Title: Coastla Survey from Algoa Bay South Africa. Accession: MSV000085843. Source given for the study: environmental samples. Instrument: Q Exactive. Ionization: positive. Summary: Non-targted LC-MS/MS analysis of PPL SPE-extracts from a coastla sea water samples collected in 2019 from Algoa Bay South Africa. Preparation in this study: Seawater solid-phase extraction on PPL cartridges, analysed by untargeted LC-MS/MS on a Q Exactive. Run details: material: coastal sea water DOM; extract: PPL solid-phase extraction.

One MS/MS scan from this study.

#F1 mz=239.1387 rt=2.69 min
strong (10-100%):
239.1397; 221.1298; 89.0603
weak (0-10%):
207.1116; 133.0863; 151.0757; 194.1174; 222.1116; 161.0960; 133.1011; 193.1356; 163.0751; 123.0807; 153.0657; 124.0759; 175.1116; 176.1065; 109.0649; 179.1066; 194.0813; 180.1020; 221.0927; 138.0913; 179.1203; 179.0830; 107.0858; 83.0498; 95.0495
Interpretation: Likely formula C12H18N2O3 ([M+H]+, ion C12H19N2O3+). (p = 0.85).
Peak assignments: 239.1397 C12H19N2O3+ precursor | 221.1298 C12H17N2O2+ | 194.1174 C11H16NO2+ | 194.0813 C10H12NO3+ | 180.1020 C10H14NO2+ | 179.1066 C11H15O2+ | 176.1065 C11H14NO+ | 163.0751 C10H11O2+ | 161.0960 C11H13O+ | 153.0657 C7H9N2O2+ | 151.0757 C9H11O2+ | 138.0913 C8H12NO+ | 124.0759 C7H10NO+ | 109.0649 C7H9O+ | 107.0858 C8H11+ | 95.0495 C6H7O+ | 83.0498 C5H7O+
Structure candidates for C12H18N2O3 [M+H]+, most likely first: Secobarbital, C=CCC1(C(C)CCC)C(O)=NC(=O)N=C1O, p=0.44 | CCC1(C(C)=CC(C)C)C(=O)NC(=O)NC1=O, p=0.05 | 5-(3-methylbutyl)-5-prop-2-enyl-1,3-diazinane-2,4,6-trione, C=CCC1(CCC(C)C)C(=O)N=C(O)NC1=O, p=0.04 | CC=C(C)CC1(C(C)C)C(=O)NC(=O)NC1=O, p=0.03 | other, p=0.44
